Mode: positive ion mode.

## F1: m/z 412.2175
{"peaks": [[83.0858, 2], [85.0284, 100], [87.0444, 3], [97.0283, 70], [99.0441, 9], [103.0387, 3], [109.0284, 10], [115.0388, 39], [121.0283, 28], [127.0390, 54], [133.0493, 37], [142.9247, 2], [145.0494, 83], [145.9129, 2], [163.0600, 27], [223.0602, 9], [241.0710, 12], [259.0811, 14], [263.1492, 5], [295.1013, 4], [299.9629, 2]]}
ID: [M+NH4]+ of C17H30O10; a weak lead is 3-Hexenylvicianoside, CCC=CCCOC1OC(COC2OCC(O)C(O)C2O)C(O)C(O)C1O or something close to it. (p = 0.59). Retention time: 116 s.
Assigned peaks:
m/z 263.1492 C12H23O6+ (C5H11NO4 lost)
m/z 223.0602 C11H11O5+ (C6H23NO5 lost)
m/z 163.0600 C6H11O5+
m/z 145.0494 C6H9O4+
m/z 133.0493 C5H9O4+
m/z 127.0390 C6H7O3+
m/z 121.0283 C7H5O2+
m/z 115.0388 C5H7O3+
m/z 109.0284 C6H5O2+
m/z 99.0441 C5H7O2+
m/z 97.0283 C5H5O2+
m/z 85.0284 C4H5O2+

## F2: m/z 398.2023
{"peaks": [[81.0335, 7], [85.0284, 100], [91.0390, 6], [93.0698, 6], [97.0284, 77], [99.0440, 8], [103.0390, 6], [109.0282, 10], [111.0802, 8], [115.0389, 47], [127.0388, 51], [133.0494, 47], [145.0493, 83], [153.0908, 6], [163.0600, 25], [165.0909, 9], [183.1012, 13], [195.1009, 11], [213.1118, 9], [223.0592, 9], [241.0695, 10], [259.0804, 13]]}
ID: [M+NH4]+ of C16H28O10; a weak lead is C=C(C)CCOC1OC(COC2OCC(O)C(O)C2O)C(O)C(O)C1O or something close to it. Likely class: Fatty Acyls. (p = 0.52). Retention time: 101 s.
Ranked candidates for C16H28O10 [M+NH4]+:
C=C(C)CCOC1OC(COC2OCC(O)C(O)C2O)C(O)C(O)C1O, p=0.08
C=C(C)CCOC1OC(COC2OC(CO)C(O)C2O)C(O)C(O)C1O, p=0.05
CCC=CCOC1OC(COC2OCC(O)C(O)C2O)C(O)C(O)C1O, p=0.05
not listed, p=0.82
Assigned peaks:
m/z 213.1118 C11H17O4+ (C5H15NO6 lost)
m/z 195.1009 C11H15O3+
m/z 183.1012 C10H15O3+
m/z 165.0909 C10H13O2+
m/z 163.0600 C6H11O5+
m/z 153.0908 C9H13O2+
m/z 145.0493 C6H9O4+
m/z 133.0494 C5H9O4+
m/z 127.0388 C6H7O3+
m/z 115.0389 C5H7O3+
m/z 111.0802 C7H11O+
m/z 109.0282 C6H5O2+
m/z 103.0390 C4H7O3+
m/z 99.0440 C5H7O2+
m/z 97.0284 C5H5O2+
m/z 93.0698 C7H9+
m/z 91.0390 C3H7O3+
m/z 85.0284 C4H5O2+
m/z 81.0335 C5H5O+

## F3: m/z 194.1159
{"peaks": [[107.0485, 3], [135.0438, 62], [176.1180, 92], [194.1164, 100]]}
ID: Best ion formula, uncertain: C11H16NO2+. Retention time: 84 s.

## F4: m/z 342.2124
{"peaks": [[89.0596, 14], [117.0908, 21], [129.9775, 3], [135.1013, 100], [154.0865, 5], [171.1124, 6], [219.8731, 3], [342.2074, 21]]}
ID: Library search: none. Ranked ion formulas (unconfirmed): C14H32NO8+ 0.85. The first would be C14H28O8 as [M+NH4]+. If C14H32NO8+: peaks explained: 154.0865 C8H12NO2+, 135.1013 C6H15O3+, 117.0908 C6H13O2+, 89.0596 C4H9O2+. Retention time: 40 s.

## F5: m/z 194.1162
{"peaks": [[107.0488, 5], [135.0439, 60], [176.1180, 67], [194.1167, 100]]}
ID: Best ion formula, uncertain: C11H16NO2+. Retention time: 78 s.

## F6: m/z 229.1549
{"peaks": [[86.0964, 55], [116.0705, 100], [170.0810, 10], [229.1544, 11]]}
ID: [M+H]+ of C11H20N2O3; a weak lead is H-Ile-Pro-OH, CCC(C)C(N)C(=O)N1CCCC1C(=O)O or something close to it. Likely class: Carboxylic acids and derivatives. (p = 0.51). Retention time: 73 s.
Ranked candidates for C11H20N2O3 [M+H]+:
H-Ile-Pro-OH, CCC(C)C(N)C(=O)N1CCCC1C(=O)O, p=0.18
Leucylproline, CC(C)CC(N)C(=O)N1CCCC1C(=O)O, p=0.14
not listed, p=0.68
Assigned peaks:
m/z 229.1544 C11H21N2O3+ precursor
m/z 170.0810 C8H12NO3+ (C3H9N lost)
m/z 116.0705 C5H10NO2+ (C6H11NO lost)
m/z 86.0964 C5H12N+ (C6H9NO3 lost)

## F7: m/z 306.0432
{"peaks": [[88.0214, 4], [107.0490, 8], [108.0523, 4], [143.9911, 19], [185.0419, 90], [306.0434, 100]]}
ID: Likely CN(C)C(=S)SC1OC(CO)C(O)C(O)C1O (C9H17NO5S2, [M+Na]+). (p = 0.75). Retention time: 35 s.
Ranked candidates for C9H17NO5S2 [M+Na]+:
CN(C)C(=S)SC1OC(CO)C(O)C(O)C1O, p=0.75
not listed, p=0.25
Assigned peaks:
m/z 306.0434 C9H17NNaO5S2+ precursor
m/z 143.9911 C3H7NNaS2+ (C6H10O5 lost)
m/z 107.0490 C7H7O+ (C2H10NNaO4S2 lost)
m/z 88.0214 C3H6NS+

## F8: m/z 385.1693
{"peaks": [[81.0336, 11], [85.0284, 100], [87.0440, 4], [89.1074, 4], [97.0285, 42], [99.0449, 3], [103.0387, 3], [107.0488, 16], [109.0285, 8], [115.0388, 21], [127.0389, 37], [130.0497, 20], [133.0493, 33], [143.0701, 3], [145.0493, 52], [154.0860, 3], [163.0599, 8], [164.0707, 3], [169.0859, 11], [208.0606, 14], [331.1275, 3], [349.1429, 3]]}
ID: Likely formula C15H28O11 ([M+H]+, ion C15H29O11+). (p = 0.73). Retention time: 37 s.
Assigned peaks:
m/z 169.0859 C9H13O3+
m/z 163.0599 C6H11O5+
m/z 145.0493 C6H9O4+
m/z 133.0493 C5H9O4+
m/z 127.0389 C6H7O3+
m/z 115.0388 C5H7O3+
m/z 109.0285 C6H5O2+
m/z 107.0488 C7H7O+
m/z 97.0285 C5H5O2+
m/z 85.0284 C4H5O2+
m/z 81.0336 C5H5O+

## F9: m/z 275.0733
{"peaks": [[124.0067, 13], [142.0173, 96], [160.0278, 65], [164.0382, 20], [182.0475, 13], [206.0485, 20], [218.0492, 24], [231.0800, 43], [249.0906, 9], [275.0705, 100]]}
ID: Probably not a sample metabolite as such: calcium adduct ion, CaC15H13N3+. (p = 0.51). Retention time: 68 s.

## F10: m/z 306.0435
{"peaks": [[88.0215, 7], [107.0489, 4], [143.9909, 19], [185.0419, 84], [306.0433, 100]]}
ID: Likely CN(C)C(=S)SC1OC(CO)C(O)C(O)C1O (C9H17NO5S2, [M+Na]+). (p = 0.75). Retention time: 40 s.
Ranked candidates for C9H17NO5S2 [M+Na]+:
CN(C)C(=S)SC1OC(CO)C(O)C(O)C1O, p=0.75
not listed, p=0.25
Assigned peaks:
m/z 306.0433 C9H17NNaO5S2+ precursor
m/z 143.9909 C3H7NNaS2+ (C6H10O5 lost)
m/z 107.0489 C7H7O+ (C2H10NNaO4S2 lost)
m/z 88.0215 C3H6NS+

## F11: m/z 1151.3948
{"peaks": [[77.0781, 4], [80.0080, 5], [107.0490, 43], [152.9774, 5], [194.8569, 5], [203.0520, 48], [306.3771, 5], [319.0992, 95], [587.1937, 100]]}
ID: Ion formula C48H72NaO30+; adduct and structure open. (p = 0.95). Retention time: 90 s.
Assigned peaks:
m/z 319.0992 C11H20NaO9+
m/z 203.0520 C6H12NaO6+
m/z 107.0490 C7H7O+

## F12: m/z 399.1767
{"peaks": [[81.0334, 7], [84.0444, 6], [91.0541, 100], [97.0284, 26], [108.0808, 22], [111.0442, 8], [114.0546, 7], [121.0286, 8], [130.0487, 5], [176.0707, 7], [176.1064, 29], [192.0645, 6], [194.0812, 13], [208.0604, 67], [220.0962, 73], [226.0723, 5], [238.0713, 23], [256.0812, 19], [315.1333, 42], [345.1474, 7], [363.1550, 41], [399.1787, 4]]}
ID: Reads as metal adduct ion. (p = 0.61). Retention time: 74 s.

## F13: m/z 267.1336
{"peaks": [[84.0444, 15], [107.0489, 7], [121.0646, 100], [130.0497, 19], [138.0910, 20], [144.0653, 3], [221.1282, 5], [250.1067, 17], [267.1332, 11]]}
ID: Likely gamma-glutamyltyramine, NC(CCC(=O)NCCc1ccc(O)cc1)C(=O)O (C13H18N2O4, [M+H]+). (p = 0.72). Retention time: 45 s.
Ranked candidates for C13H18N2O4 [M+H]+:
gamma-glutamyltyramine, NC(CCC(=O)NCCc1ccc(O)cc1)C(=O)O, p=0.72
NC(=O)CCC(NCCc1ccc(O)cc1)C(=O)O, p=0.03
not listed, p=0.25
Assigned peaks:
m/z 267.1332 C13H19N2O4+ precursor
m/z 250.1067 C13H16NO4+ (NH3 lost)
m/z 221.1282 C12H17N2O2+ (CH2O2 lost)
m/z 138.0910 C8H12NO+ from *NCCc1ccc(O)cc1
m/z 130.0497 C5H8NO3+ from *C(=O)CCC(N)C(=O)O
m/z 121.0646 C8H9O+ from *CCc1ccc(O)cc1
m/z 107.0489 C7H7O+ hydroxybenzyl
m/z 84.0444 C4H6NO+ (C9H13NO3 lost)

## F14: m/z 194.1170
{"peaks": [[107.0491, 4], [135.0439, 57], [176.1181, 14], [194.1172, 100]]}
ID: Best ion formula, uncertain: C11H16NO2+. (p = 0.81). Retention time: 100 s.
Assigned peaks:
m/z 194.1172 C11H16NO2+ precursor
m/z 135.0439 C8H7O2+ (C3H9N lost)
m/z 107.0491 C7H7O+ (C4H9NO lost)

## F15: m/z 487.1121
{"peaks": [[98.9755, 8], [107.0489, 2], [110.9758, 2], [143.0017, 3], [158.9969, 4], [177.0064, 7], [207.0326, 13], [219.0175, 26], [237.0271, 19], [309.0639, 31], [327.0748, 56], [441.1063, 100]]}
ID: Reads as metal adduct ion. (p = 0.55). Retention time: 110 s.

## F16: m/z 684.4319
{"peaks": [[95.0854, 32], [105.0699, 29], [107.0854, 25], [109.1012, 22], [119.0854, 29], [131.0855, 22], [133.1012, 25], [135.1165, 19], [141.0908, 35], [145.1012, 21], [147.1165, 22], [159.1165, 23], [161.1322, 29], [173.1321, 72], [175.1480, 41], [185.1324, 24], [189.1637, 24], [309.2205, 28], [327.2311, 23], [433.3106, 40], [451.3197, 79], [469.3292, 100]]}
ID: Likely formula C36H58O11 ([M+NH4]+, ion C36H62NO11+). (p = 0.94). Retention time: 157 s.
Assigned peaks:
m/z 327.2311 C22H31O2+
m/z 309.2205 C22H29O+
m/z 189.1637 C14H21+
m/z 185.1324 C14H17+
m/z 175.1480 C13H19+
m/z 173.1321 C13H17+
m/z 161.1322 C12H17+
m/z 159.1165 C12H15+
m/z 147.1165 C11H15+
m/z 145.1012 C11H13+
m/z 141.0908 C8H13O2+
m/z 135.1165 C10H15+
m/z 133.1012 C10H13+
m/z 131.0855 C10H11+
m/z 119.0854 C9H11+
m/z 109.1012 C8H13+
m/z 107.0854 C8H11+
m/z 105.0699 C8H9+
m/z 95.0854 C7H11+

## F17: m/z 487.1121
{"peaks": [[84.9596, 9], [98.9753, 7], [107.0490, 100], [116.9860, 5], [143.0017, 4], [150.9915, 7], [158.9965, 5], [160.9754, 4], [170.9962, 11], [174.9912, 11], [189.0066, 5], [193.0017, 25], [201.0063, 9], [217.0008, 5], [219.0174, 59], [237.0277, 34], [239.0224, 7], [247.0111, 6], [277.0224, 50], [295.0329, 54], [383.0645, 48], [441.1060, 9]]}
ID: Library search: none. Ranked ion formulas (unconfirmed): C18H23N4O10S+ 0.26. Small ions: 107.0490 C7H7O+. Retention time: 91 s.

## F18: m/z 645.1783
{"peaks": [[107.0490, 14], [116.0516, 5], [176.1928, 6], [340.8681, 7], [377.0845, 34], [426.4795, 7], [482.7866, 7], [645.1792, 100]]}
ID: Likely formula C29H34O15 ([M+Na]+, ion C29H34NaO15+). (p = 0.86). Retention time: 117 s.
Assigned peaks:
m/z 645.1792 C29H34NaO15+ precursor
m/z 377.0845 C16H18NaO9+
m/z 107.0490 C7H7O+

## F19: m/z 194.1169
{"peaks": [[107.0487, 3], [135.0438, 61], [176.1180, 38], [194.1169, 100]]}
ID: Best ion formula, uncertain: C11H16NO2+. (p = 0.61). Retention time: 73 s.
Assigned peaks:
m/z 194.1169 C11H16NO2+ precursor
m/z 135.0438 C8H7O2+ (C3H9N lost)
m/z 107.0487 C7H7O+ (C4H9NO lost)

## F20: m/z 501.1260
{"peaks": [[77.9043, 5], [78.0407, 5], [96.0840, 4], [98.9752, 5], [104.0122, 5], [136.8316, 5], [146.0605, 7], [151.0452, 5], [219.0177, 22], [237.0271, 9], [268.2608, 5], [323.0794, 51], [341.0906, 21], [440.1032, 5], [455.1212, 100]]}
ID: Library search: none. Ranked ion formulas (unconfirmed): C23H25N4O5S2+ 0.11. Precursor loses CH2O2 to 455.1212. Retention time: 130 s.

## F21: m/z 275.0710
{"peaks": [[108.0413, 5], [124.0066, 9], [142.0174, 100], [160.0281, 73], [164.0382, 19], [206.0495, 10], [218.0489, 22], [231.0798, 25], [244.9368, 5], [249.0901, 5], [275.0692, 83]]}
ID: Probably not a sample metabolite as such: calcium adduct ion, CaC12H15N2O3+. (p = 0.83). Retention time: 75 s.

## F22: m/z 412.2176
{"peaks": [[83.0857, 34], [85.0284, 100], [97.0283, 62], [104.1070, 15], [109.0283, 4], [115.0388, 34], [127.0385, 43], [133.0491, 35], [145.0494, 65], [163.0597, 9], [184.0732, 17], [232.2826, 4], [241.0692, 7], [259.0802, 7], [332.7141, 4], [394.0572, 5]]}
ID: [M+NH4]+ of C17H30O10; probably 3-Hexenylvicianoside, CCC=CCCOC1OC(COC2OCC(O)C(O)C2O)C(O)C(O)C1O or a near isomer. Likely class: Fatty Acyls. (p = 0.74). Retention time: 135 s.
Ranked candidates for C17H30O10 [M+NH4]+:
3-Hexenylvicianoside, CCC=CCCOC1OC(COC2OCC(O)C(O)C2O)C(O)C(O)C1O, p=0.40
CCC=CCCOC1OC(COC2OC(CO)C(O)C2O)C(O)C(O)C1O, p=0.09
CCC=CCCOC1OC(COC2OCC(O)(CO)C2O)C(O)C(O)C1O, p=0.04
not listed, p=0.47
Assigned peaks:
m/z 184.0732 C9H12O4+•
m/z 163.0597 C6H11O5+
m/z 145.0494 C6H9O4+
m/z 133.0491 C5H9O4+
m/z 127.0385 C6H7O3+
m/z 115.0388 C5H7O3+
m/z 109.0283 C6H5O2+
m/z 97.0283 C5H5O2+
m/z 85.0284 C4H5O2+
m/z 83.0857 C6H11+

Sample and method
Sample origin: Cucumis melo and Bacillus subtilis
Instrument: Q Exactive
Preparation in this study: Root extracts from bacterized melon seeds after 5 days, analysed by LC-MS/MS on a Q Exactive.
Genotype: bslA knockout
Setting: root position: mitad
Material: seed root
Time: 5 days
Data set: Bacterized roots 3
Repository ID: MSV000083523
